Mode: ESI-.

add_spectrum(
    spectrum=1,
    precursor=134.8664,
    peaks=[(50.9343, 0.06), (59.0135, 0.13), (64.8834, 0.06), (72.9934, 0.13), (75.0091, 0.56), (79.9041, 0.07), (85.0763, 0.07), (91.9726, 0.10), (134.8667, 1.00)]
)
No formula scored well. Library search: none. The spectrum may be mixed. RT 777 s. Energy setting: 53.

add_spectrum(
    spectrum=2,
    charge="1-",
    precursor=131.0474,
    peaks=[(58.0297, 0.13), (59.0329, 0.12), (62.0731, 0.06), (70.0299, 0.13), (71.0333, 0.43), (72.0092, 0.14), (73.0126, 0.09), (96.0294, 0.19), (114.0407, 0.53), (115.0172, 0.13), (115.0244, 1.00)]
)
No formula scored well. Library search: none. RT 731 s. Energy setting: 53.

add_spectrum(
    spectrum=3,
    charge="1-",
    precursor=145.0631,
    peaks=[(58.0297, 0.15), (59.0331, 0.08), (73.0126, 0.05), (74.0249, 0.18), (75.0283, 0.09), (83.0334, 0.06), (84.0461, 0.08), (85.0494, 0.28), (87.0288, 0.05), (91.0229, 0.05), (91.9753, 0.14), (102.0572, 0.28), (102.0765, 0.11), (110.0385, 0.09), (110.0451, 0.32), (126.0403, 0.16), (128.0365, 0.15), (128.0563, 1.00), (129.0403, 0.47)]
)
Losses from the precursor: NH3 to 128.0365, HNCO to 102.0572. No formula scored well. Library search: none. RT 717 s. Energy setting: 53.

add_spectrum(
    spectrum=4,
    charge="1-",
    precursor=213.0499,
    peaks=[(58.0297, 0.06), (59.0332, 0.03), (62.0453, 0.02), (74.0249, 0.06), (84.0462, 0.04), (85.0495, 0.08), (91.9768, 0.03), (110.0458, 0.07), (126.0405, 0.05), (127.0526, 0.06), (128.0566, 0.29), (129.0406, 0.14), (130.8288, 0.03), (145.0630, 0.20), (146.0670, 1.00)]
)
No formula scored well. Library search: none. RT 720 s. Energy setting: 53.

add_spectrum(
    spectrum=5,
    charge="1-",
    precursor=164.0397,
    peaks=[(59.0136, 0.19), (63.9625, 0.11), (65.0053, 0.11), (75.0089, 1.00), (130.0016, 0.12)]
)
No formula scored well. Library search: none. RT 730 s. Energy setting: 53.

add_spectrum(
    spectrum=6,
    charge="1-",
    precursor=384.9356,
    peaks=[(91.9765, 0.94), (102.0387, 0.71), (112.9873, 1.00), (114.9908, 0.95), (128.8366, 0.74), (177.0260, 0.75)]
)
Reads as inorganic or metal-containing ion. This scan alone may not settle the call. RT 692 s. Energy setting: 53.

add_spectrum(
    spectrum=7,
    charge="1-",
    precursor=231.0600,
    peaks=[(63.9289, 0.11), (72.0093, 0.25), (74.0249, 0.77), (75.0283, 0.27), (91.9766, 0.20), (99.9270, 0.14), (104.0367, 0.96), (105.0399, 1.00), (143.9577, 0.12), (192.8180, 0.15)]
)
No formula scored well. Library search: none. RT 734 s. Energy setting: 53.

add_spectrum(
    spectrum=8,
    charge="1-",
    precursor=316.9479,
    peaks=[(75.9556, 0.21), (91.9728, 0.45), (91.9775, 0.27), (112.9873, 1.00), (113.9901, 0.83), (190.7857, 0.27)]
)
Reads as inorganic or metal-containing ion. This scan alone may not settle the call. RT 705 s. Energy setting: 53.

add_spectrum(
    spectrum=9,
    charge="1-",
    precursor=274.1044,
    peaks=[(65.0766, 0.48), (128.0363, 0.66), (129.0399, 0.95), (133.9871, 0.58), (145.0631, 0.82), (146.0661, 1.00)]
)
The ion is C10H16N3O6-. RT 780 s. Energy setting: 53.

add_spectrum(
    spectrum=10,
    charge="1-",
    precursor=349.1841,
    peaks=[(62.9586, 0.23), (131.0838, 1.00, "C5H11N2O2-"), (132.0877, 0.46), (138.9305, 0.29), (225.8237, 0.25), (252.1447, 0.31)]
)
The ion is C12H25N6O6-. This scan alone may not settle the call. RT 766 s. Energy setting: 53.
Structure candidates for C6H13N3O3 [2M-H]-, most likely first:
- Citrulline, NC(=O)NCCCC(N)C(=O)O: 30%
- other: 70%

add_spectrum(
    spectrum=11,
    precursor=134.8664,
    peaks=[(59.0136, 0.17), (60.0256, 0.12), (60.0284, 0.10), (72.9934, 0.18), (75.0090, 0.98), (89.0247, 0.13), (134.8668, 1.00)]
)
No formula scored well. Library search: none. The spectrum may be mixed. RT 744 s. Energy setting: 53.

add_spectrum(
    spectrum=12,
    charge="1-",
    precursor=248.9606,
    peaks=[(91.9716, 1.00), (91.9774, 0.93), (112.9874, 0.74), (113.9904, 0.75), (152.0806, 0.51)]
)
Reads as inorganic or metal-containing ion. RT 707 s. Energy setting: 53.

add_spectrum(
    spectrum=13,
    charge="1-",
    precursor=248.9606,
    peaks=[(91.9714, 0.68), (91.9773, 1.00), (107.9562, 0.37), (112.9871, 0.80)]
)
Reads as inorganic or metal-containing ion. RT 682 s. Energy setting: 53.

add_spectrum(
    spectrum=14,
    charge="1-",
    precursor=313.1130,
    peaks=[(58.0296, 0.17, "C2H4NO-"), (59.0330, 0.03), (67.9425, 0.03), (74.0249, 0.13, "C2H4NO2-"), (82.0304, 0.07, "C4H4NO-"), (84.0459, 0.16, "C4H6NO-"), (85.0493, 0.08), (86.0251, 0.05, "C3H4NO2-"), (91.9753, 0.06), (98.0254, 0.03), (101.0733, 0.04, "C4H9N2O-"), (109.0422, 0.10), (110.0455, 0.12, "C2H8NO4-"), (120.1297, 0.03), (125.0368, 0.06), (126.0403, 0.08, "C2H8NO5- (loss of C8H10N3NaO)"), (127.0527, 0.37), (128.0368, 0.19), (128.0565, 0.34), (129.0403, 0.16), (142.9872, 0.03), (145.0630, 1.00), (146.0671, 0.75), (221.8011, 0.03), (249.1010, 0.03)]
)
Tentative composition C10H18N4NaO6-. Another ion of the same compound would help confirm this. RT 721 s. Energy setting: 53.

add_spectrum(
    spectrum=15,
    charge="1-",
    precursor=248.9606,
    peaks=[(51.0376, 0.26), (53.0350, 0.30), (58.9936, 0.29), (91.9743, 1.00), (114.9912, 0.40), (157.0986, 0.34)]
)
Reads as inorganic or metal-containing ion. This scan alone may not settle the call. RT 695 s. Energy setting: 53.

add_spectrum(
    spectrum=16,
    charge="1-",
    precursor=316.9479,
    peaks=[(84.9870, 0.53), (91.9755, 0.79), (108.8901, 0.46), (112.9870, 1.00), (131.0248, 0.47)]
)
Reads as inorganic or metal-containing ion. RT 692 s. Energy setting: 53.

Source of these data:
Species: Rattus norvegicus
MS platform: Thermo Q Exactive Orbitrap
Sample: time: 3 weeks treatment; material: serum; health: control (group housed); treatment: fluoxetine; dose: 15 mg/kg/day; group: Control
Data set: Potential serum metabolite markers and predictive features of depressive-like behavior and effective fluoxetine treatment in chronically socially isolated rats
